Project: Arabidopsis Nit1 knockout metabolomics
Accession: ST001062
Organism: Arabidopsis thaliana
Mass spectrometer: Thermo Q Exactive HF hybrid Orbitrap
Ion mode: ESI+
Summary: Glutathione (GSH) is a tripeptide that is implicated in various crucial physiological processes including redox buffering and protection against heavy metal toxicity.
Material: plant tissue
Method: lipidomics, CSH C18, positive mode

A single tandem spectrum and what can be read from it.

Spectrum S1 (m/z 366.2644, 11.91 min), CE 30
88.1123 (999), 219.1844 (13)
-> The ion is C21H36NO4+. A better scan would help confirm this.
Peak formulas, by exact mass: 88.1123: C5H14N+
